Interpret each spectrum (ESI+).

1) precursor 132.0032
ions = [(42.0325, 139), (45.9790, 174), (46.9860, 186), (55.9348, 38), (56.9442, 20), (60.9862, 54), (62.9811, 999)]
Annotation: Reads as inorganic or metal-containing ion. Confidence 0.80. RT 0.1 min.

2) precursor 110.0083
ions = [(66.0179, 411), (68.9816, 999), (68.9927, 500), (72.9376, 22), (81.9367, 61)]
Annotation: Tentative composition CH4NO5+. Much of the strong signal is not assigned to this ion. RT 0.1 min.

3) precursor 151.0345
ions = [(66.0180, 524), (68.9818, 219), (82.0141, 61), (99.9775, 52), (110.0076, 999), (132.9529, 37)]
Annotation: Tentative formulas, best first: C3H7N2O5+ (74% of fragment height). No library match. RT 0.1 min.

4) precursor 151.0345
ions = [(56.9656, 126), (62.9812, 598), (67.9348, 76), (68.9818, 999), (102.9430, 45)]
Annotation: Reads as inorganic or metal-containing ion. A better scan would help confirm this. Confidence 0.74. RT 0.1 min.

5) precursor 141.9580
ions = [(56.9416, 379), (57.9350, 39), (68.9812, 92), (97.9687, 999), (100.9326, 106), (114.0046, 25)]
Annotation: Reads as inorganic or metal-containing ion. Confidence 0.80. RT 0.1 min.

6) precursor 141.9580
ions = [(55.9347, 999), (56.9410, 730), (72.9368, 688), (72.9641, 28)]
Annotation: Reads as inorganic or metal-containing ion. Confidence 0.80. RT 0.1 min.

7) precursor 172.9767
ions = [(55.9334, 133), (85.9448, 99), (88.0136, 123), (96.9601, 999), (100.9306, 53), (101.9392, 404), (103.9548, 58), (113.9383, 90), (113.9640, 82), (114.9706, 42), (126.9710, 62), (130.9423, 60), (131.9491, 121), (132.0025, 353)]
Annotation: Reads as inorganic or metal-containing ion. Confidence 0.80. RT 0.1 min.

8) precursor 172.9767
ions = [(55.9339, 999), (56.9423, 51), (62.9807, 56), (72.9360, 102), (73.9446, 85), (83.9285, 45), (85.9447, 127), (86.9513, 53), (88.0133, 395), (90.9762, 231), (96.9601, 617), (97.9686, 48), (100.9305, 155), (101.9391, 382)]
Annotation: Reads as inorganic or metal-containing ion. Confidence 0.80. RT 0.1 min.

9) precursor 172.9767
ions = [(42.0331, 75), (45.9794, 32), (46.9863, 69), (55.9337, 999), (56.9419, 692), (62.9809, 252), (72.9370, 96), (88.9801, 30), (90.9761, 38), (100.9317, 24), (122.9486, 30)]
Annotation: Reads as inorganic or metal-containing ion. Confidence 0.80. RT 0.1 min.

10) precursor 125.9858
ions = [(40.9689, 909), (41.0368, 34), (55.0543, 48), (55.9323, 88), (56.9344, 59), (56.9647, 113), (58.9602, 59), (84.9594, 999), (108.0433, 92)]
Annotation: Reads as inorganic or metal-containing ion. Confidence 0.80. RT 0.1 min.

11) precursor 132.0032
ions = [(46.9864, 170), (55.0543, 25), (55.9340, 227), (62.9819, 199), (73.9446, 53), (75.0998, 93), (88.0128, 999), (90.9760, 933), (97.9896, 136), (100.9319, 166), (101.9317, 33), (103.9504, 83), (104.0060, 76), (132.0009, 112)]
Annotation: Reads as inorganic or metal-containing ion. A better scan would help confirm this. Confidence 0.78. RT 0.1 min.

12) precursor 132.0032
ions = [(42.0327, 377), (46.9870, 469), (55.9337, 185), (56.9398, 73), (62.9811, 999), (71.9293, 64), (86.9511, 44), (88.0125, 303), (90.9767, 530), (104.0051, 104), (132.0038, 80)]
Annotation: Reads as inorganic or metal-containing ion. Confidence 0.80. RT 0.1 min.

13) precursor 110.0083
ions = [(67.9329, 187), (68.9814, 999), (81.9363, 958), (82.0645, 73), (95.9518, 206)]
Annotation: Reads as inorganic or metal-containing ion. Confidence 0.80. RT 0.2 min.

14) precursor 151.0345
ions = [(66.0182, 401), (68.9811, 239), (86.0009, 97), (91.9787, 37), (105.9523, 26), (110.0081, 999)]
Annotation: Tentative formulas, best first: C3H7N2O5+ (70% of fragment height). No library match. RT 0.2 min.

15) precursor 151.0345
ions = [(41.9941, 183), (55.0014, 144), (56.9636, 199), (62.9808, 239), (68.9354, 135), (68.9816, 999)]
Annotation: Reads as inorganic or metal-containing ion. A better scan would help confirm this. Confidence 0.76. RT 0.2 min.

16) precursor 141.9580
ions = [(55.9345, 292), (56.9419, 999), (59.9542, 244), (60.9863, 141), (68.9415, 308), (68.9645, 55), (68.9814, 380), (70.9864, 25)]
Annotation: Reads as inorganic or metal-containing ion. Confidence 0.80. RT 0.2 min.

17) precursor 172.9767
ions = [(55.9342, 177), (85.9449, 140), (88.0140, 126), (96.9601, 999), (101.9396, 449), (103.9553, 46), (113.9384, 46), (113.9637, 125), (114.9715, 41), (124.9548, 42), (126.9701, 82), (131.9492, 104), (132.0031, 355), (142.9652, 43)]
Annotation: Reads as inorganic or metal-containing ion. Confidence 0.80. RT 0.2 min.

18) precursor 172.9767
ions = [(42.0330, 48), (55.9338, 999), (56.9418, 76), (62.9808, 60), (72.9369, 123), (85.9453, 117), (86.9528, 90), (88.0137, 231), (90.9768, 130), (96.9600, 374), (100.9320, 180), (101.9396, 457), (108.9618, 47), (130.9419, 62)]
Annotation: Reads as inorganic or metal-containing ion. Confidence 0.80. RT 0.2 min.

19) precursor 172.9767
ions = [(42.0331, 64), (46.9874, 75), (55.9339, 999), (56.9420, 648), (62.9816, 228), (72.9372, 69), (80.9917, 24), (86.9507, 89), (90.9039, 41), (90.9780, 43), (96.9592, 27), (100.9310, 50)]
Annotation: Reads as inorganic or metal-containing ion. Confidence 0.80. RT 0.2 min.

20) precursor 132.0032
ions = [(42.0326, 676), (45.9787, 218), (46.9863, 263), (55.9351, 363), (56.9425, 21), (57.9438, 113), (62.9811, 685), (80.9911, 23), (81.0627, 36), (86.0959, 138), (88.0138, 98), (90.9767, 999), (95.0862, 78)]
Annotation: Reads as inorganic or metal-containing ion. Confidence 0.80. RT 0.2 min.

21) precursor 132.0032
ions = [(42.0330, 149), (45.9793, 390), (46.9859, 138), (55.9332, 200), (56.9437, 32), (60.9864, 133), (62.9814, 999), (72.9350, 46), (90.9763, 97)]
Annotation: Reads as inorganic or metal-containing ion. Confidence 0.80. RT 0.2 min.

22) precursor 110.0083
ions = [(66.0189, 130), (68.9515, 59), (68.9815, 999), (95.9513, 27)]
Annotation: Reads as inorganic or metal-containing ion. A better scan would help confirm this. Confidence 0.78. RT 0.2 min.

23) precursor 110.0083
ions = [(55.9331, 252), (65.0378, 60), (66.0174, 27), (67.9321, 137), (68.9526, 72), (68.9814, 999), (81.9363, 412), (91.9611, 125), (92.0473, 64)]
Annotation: Reads as inorganic or metal-containing ion. Confidence 0.80. RT 0.2 min.

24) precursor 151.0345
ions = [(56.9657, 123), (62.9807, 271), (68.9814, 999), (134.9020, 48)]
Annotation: Reads as inorganic or metal-containing ion. A better scan would help confirm this. Confidence 0.76. RT 0.2 min.

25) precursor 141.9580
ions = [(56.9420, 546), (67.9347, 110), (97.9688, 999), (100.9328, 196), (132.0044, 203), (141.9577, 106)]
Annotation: Reads as inorganic or metal-containing ion. Confidence 0.80. RT 0.2 min.

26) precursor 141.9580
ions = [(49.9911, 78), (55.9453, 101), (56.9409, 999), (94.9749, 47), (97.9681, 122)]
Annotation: Reads as inorganic or metal-containing ion. A better scan would help confirm this. Confidence 0.78. RT 0.2 min.

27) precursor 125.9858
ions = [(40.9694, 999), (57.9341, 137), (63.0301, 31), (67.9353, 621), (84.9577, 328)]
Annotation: Reads as inorganic or metal-containing ion. Confidence 0.80. RT 0.2 min.

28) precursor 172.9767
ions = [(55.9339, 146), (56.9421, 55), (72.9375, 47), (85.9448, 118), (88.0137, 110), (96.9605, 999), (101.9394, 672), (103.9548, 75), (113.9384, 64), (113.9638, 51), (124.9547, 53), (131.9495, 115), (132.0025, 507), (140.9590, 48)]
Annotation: Reads as inorganic or metal-containing ion. Confidence 0.80. RT 0.2 min.

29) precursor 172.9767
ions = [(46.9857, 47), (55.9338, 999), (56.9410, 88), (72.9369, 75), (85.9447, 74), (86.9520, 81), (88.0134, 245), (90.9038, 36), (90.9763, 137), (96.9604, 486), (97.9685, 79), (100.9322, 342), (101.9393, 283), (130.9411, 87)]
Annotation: Reads as inorganic or metal-containing ion. Confidence 0.80. RT 0.2 min.

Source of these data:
Organism or sample type: Penicillium atrosanguineum
Mass spectrometer: 6545 Q-TOF LC/MS
Genotype: wild type
Time: 11 days
Medium: MEA
Strain: 34669
Extract: methanol 1:1
Data set: Phoenicin switch: Penicillium atrosanguineum on various growth media dataset 2
Keywords: Penicillium, phoenicin
